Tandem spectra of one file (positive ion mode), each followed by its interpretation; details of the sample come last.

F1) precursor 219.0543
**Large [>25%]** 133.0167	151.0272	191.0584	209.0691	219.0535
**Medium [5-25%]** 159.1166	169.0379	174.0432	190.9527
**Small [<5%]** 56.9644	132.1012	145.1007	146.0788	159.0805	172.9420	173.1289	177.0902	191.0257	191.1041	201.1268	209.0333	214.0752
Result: Probably not a sample metabolite as such: calcium adduct ion, CaC7H15O5+. RT = 79 s

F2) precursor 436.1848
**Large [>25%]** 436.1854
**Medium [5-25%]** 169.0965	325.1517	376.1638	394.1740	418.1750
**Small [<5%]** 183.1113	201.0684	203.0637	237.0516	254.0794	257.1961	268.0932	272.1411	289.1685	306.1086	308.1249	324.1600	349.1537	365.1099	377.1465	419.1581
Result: Fragments with one fitting formula: 169.0965 C8H13N2O2+. Tentative formulas, best first: C16H30N5O7S+ 0.12. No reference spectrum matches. RT = 61 s

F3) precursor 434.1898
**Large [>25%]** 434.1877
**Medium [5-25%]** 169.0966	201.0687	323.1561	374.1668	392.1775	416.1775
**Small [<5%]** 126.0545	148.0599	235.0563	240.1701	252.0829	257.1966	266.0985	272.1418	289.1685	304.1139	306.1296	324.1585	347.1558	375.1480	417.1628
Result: Precursor loses H2O to 416.1775, C2H2O to 392.1775, C2H4O2 to 374.1668. Tentative formulas, best first: C25H28N3O2S+ 0.58; C19H29N3NaO7+ 0.22. The first would be C25H27N3O2S as [M+H]+. Assuming C25H28N3O2S+: main product ions: 417.1628 C25H25N2O2S+, 416.1775 C25H26N3OS+, 392.1775 C23H26N3OS+, 374.1668 C23H24N3S+, 347.1558 C22H23N2S+, 323.1561 C20H23N2S+, 306.1296 C20H20NS+, 304.1139 C20H18NS+, 289.1685 C20H21N2+, 266.0985 C17H16NS+, 252.0829 C16H14NS+, 235.0563 C16H11S+, 169.0966 C8H13N2O2+, 126.0545 C6H8NO2+. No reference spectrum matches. RT = 60 s

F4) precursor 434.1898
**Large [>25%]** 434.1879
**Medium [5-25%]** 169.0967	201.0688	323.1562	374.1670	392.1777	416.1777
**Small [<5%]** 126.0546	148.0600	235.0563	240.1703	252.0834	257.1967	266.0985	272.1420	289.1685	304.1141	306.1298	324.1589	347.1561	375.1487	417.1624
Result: Precursor loses H2O to 416.1777, C2H2O to 392.1777, C2H4O2 to 374.1670. Tentative formulas, best first: C25H28N3O2S+ 0.61; C19H29N3NaO7+ 0.25. The first would be C25H27N3O2S as [M+H]+. Assuming C25H28N3O2S+: assigned ions: 417.1624 C25H25N2O2S+, 416.1777 C25H26N3OS+, 392.1777 C23H26N3OS+, 374.1670 C23H24N3S+, 347.1561 C22H23N2S+, 323.1562 C20H23N2S+, 306.1298 C20H20NS+, 304.1141 C20H18NS+, 289.1685 C20H21N2+, 266.0985 C17H16NS+, 252.0834 C16H14NS+, 235.0563 C16H11S+, 169.0967 C8H13N2O2+, 126.0546 C6H8NO2+. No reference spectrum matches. RT = 58 s

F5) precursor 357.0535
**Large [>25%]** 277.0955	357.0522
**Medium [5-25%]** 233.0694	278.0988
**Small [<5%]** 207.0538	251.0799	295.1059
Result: Precursor loses SO3 to 277.0955. Tentative formulas, best first: C17H13N2O5S+ 0.11. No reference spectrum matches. RT = 55 s

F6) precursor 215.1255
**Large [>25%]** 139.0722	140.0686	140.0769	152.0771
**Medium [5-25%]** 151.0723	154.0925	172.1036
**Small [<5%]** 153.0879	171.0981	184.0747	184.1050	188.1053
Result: C7H15N6O2+; most likely C7H14N6O2 as [M+H]+. No structure assigned. A better scan would help confirm this. RT = 84 s.
Peak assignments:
- 140.0686: C5H8N4O+•
Candidates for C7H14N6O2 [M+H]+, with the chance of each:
- 2-N,2-N-bis(methoxymethyl)-1,3,5-triazine-2,4,6-triamine, COCN(COC)c1nc(N)nc(N)n1: 0.30
- 2-N,4-N-bis(methoxymethyl)-1,3,5-triazine-2,4,6-triamine, COCNc1nc(N)nc(NCOC)n1: 0.27
- none of these: 0.43

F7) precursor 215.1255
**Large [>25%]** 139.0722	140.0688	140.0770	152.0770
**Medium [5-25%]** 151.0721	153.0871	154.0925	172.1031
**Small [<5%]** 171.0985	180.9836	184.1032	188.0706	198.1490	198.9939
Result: C7H15N6O2+; most likely C7H14N6O2 as [M+H]+. No structure assigned. A better scan would help confirm this. RT = 82 s.
Peak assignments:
- 140.0688: C5H8N4O+•
Candidates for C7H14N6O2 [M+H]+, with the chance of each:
- 2-N,2-N-bis(methoxymethyl)-1,3,5-triazine-2,4,6-triamine, COCN(COC)c1nc(N)nc(N)n1: 0.30
- 2-N,4-N-bis(methoxymethyl)-1,3,5-triazine-2,4,6-triamine, COCNc1nc(N)nc(NCOC)n1: 0.27
- none of these: 0.43

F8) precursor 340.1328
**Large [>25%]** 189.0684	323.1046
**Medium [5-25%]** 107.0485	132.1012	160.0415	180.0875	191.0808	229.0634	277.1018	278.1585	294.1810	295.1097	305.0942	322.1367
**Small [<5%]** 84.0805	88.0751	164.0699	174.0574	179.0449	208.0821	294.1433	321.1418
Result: Tentatively CC1(C)SC(CNC(=O)C(N)c2ccc(O)cc2)NC1C(=O)O (C15H21N3O4S, [M+H]+). Class: Carboxylic acids and derivatives. RT = 109 s.
Peak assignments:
- 88.0751: C4H10NO+
- 107.0485: C7H7O+
- 132.1012: C6H14NO2+
- 160.0415: C6H10NO2S+
- 189.0684: C7H13N2O2S+
- 191.0808: C10H11N2O2+
- 229.0634: C9H13N2O3S+
- 295.1097: C14H19N2O3S+
- 305.0942: C15H17N2O3S+
- 323.1046: C15H19N2O4S+
Candidates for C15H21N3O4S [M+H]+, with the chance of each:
- CC1(C)SC(CNC(=O)C(N)c2ccc(O)cc2)NC1C(=O)O: 0.70
- none of these: 0.30

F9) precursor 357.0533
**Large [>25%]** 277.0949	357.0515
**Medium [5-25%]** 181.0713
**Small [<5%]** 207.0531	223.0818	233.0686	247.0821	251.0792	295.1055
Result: Precursor loses SO3 to 277.0949. No confident formula. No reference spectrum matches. RT = 91 s

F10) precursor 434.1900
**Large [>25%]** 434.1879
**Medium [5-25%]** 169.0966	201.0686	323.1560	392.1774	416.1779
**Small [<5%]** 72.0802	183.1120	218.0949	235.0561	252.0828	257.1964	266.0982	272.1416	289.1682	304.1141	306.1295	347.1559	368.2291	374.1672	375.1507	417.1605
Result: Precursor loses NH3 to 417.1605, H2O to 416.1779, C2H2O to 392.1774, C2H4O2 to 374.1672. Tentative formulas, best first: C25H28N3O2S+ 0.86. The first would be C25H27N3O2S as [M+H]+. Assuming C25H28N3O2S+: assigned ions: 417.1605 C25H25N2O2S+, 416.1779 C25H26N3OS+, 392.1774 C23H26N3OS+, 375.1507 C23H23N2OS+, 374.1672 C23H24N3S+, 347.1559 C22H23N2S+, 323.1560 C20H23N2S+, 306.1295 C20H20NS+, 304.1141 C20H18NS+, 289.1682 C20H21N2+, 266.0982 C17H16NS+, 252.0828 C16H14NS+, 235.0561 C16H11S+, 183.1120 C9H15N2O2+, 169.0966 C8H13N2O2+, 72.0802 C4H10N+. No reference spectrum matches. RT = 71 s

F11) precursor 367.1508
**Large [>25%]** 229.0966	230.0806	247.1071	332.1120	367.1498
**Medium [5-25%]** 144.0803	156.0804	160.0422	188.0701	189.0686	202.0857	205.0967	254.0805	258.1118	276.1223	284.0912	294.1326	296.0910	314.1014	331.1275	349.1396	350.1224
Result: [M+H]+ of C17H22N2O7; probably 1-beta-D-Glucopyranosyl-L-tryptophan, NC(Cc1cn(C2OC(CO)C(O)C(O)C2O)c2ccccc12)C(=O)O or a near isomer. RT = 70 s.
Peak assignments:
- 144.0803: C10H10N+
- 156.0804: C11H10N+
- 188.0701: C11H10NO2+
- 189.0686: C15H9+
- 202.0857: C12H12NO2+
- 205.0967: C11H13N2O2+
- 229.0966: C13H13N2O2+
- 230.0806: C13H12NO3+
- 247.1071: C13H15N2O3+
- 254.0805: C15H12NO3+
- 258.1118: C15H16NO3+
- 276.1223: C15H18NO4+
- 284.0912: C16H14NO4+
- 294.1326: C15H20NO5+
- 296.0910: C17H14NO4+
- 314.1014: C17H16NO5+
- 331.1275: C17H19N2O5+
- 332.1120: C17H18NO6+
- 350.1224: C17H20NO7+
- 367.1498: precursor
Candidates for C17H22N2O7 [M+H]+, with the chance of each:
- Tryptophan 2-C-mannoside, NC(Cc1c(C2OC(CO)C(O)C(O)C2O)[nH]c2ccccc12)C(=O)O: 0.30
- O=C(O)C1Cc2c([nH]c3ccccc23)C(C(O)C(O)C(O)C(O)CO)N1: 0.12
- 1-beta-D-Glucopyranosyl-L-tryptophan, NC(Cc1cn(C2OC(CO)C(O)C(O)C2O)c2ccccc12)C(=O)O: 0.10
- none of these: 0.48

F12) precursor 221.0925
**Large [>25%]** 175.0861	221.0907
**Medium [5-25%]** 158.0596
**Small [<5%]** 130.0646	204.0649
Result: Tentatively Oxindolylalanine, NC(CC1C(=O)Nc2ccccc21)C(=O)O (C11H12N2O3, [M+H]+). Class: Indoles and derivatives. RT = 81 s.
Peak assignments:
- 130.0646: C9H8N+
- 158.0596: C10H8NO+
- 175.0861: C10H11N2O+
- 204.0649: C11H10NO3+
- 221.0907: precursor
Candidates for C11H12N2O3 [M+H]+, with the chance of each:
- Oxindolylalanine, NC(CC1C(=O)Nc2ccccc21)C(=O)O: 0.64
- O=C(O)C1CC2c3ccccc3NOC2N1: 0.04
- 2-(3-amino-2-oxo-3,4-dihydro-1H-quinolin-4-yl)acetic acid, NC1C(=O)Nc2ccccc2C1CC(=O)O: 0.04
- O=C(O)C1CC2(O)c3ccccc3NC2N1: 0.03
- none of these: 0.25

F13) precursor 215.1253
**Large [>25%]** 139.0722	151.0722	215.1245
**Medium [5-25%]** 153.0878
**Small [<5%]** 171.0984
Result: Tentatively 2-N,4-N-bis(methoxymethyl)-1,3,5-triazine-2,4,6-triamine, COCNc1nc(N)nc(NCOC)n1 or a related isomer (C7H14N6O2, [M+H]+). RT = 95 s.
Candidates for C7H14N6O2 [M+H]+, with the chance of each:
- 2-N,2-N-bis(methoxymethyl)-1,3,5-triazine-2,4,6-triamine, COCN(COC)c1nc(N)nc(N)n1: 0.30
- 2-N,4-N-bis(methoxymethyl)-1,3,5-triazine-2,4,6-triamine, COCNc1nc(N)nc(NCOC)n1: 0.30
- none of these: 0.40

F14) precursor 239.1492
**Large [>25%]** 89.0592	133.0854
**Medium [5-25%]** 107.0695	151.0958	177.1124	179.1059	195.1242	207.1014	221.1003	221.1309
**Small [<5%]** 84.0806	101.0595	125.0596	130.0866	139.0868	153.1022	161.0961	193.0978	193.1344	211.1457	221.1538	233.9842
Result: C10H23O6+; most likely C10H22O6 as [M+H]+. No structure assigned. A better scan would help confirm this. RT = 75 s.
Peak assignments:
- 89.0592: C4H9O2+
- 107.0695: C4H11O3+
- 133.0854: C6H13O3+
- 151.0958: C6H15O4+
Candidates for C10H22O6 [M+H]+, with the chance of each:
- pentaethylene glycol, OCCOCCOCCOCCOCCO: 0.39
- none of these: 0.61

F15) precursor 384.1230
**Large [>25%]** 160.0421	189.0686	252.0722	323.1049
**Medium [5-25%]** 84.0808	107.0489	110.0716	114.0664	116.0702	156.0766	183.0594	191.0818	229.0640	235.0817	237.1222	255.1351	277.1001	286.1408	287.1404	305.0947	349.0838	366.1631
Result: C16H22N3O6S+; most likely C16H21N3O6S as [M+H]+. No structure assigned. RT = 64 s.
Peak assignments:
- 84.0808: C5H10N+
- 107.0489: C7H7O+
- 110.0716: C5H8N3+
- 114.0664: C4H8N3O+
- 116.0702: C5H10NO2+
- 156.0766: C6H10N3O2+
- 160.0421: C6H10NO2S+
- 183.0594: C4H11N2O6+
- 229.0640: C9H13N2O3S+
- 237.1222: C12H17N2O3+
- 252.0722: C11H12N2O5+•
- 277.1001: C14H17N2O2S+
- 305.0947: C15H17N2O3S+
- 323.1049: C15H19N2O4S+
- 349.0838: C16H17N2O5S+
Candidates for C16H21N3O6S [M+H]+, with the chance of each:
- amoxicilloic acid, CC1(C)SC(C(NC(=O)C(N)c2ccc(O)cc2)C(=O)O)NC1C(=O)O: 0.52
- CC(C)(S)C(N=CC(NC(=O)C(N)c1ccc(O)cc1)C(=O)O)C(=O)O: 0.05
- none of these: 0.43

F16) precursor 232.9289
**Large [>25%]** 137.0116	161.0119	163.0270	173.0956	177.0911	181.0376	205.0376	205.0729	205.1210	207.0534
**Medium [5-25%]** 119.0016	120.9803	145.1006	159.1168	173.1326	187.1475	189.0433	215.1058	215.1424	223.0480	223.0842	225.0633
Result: No confident formula. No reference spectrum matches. RT = 46 s

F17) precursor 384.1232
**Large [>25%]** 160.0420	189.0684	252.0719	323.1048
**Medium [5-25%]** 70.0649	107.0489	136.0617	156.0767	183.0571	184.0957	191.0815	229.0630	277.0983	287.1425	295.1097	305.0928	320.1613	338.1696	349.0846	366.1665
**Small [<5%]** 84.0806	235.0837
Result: C16H22N3O6S+; most likely C16H21N3O6S as [M+H]+. No structure assigned. Class: Carboxylic acids and derivatives. RT = 71 s.
Peak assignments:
- 70.0649: C4H8N+
- 84.0806: C5H10N+
- 107.0489: C7H7O+
- 156.0767: C6H10N3O2+
- 160.0420: C6H10NO2S+
- 183.0571: C8H11N2OS+
- 184.0957: C9H14NO3+
- 191.0815: C10H11N2O2+
- 229.0630: C9H13N2O3S+
- 277.0983: C14H17N2O2S+
- 295.1097: C14H19N2O3S+
- 323.1048: C15H19N2O4S+
- 349.0846: C16H17N2O5S+
Candidates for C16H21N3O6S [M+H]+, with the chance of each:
- amoxicilloic acid, CC1(C)SC(C(NC(=O)C(N)c2ccc(O)cc2)C(=O)O)NC1C(=O)O: 0.52
- CC(C)(S)C(N=CC(NC(=O)C(N)c1ccc(O)cc1)C(=O)O)C(=O)O: 0.05
- none of these: 0.43

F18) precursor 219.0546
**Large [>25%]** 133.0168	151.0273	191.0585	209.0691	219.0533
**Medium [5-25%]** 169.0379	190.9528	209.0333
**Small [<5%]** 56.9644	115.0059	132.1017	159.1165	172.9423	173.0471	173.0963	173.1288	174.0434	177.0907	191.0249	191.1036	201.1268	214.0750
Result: Probably not a sample metabolite as such: calcium adduct ion, CaC7H15O5+. RT = 77 s

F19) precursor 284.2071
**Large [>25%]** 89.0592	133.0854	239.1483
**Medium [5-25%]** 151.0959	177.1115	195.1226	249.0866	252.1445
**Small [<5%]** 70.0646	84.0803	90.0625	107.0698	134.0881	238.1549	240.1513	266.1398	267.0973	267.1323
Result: Tentatively 3,6,9,12,15-Pentaoxaheptadecan-1-ol, CCOCCOCCOCCOCCOCCO (C12H26O6, [M+NH4]+). RT = 103 s.
Peak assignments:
- 89.0592: C4H9O2+
- 107.0698: C4H11O3+
- 133.0854: C6H13O3+
- 151.0959: C6H15O4+
- 195.1226: C8H19O5+
- 239.1483: C10H23O6+
Candidates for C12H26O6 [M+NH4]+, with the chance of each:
- 3,6,9,12,15-Pentaoxaheptadecan-1-ol, CCOCCOCCOCCOCCOCCO: 0.53
- none of these: 0.47

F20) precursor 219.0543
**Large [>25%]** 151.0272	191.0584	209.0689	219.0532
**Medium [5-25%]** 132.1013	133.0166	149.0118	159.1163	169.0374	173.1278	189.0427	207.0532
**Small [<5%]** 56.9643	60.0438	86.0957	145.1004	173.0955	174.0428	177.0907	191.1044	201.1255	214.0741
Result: Probably not a sample metabolite as such: calcium adduct ion, CaC7H15O5+. RT = 99 s

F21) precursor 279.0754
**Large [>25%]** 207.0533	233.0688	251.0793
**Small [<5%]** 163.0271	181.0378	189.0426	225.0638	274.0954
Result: Likely metal adduct ion. RT = 92 s

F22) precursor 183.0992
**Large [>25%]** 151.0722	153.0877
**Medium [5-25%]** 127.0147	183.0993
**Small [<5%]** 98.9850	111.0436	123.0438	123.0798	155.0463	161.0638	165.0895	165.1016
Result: Precursor loses CH2O to 153.0877, CH4O to 151.0722. Tentative formulas, best first: C8H16NaO3+ 0.09. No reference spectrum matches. RT = 82 s

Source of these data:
Source given for the study: environmental samples
MS platform: LTQ Orbitrap Elite
Latitude and longitude as deposited: 32.55 N, 117.08 W
Setting: river water (Tijuana River)
Method: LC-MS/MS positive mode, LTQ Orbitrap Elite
Extract: PPL solid-phase extraction
Site: Tijuana River
Material: seawater or river water
Dataset: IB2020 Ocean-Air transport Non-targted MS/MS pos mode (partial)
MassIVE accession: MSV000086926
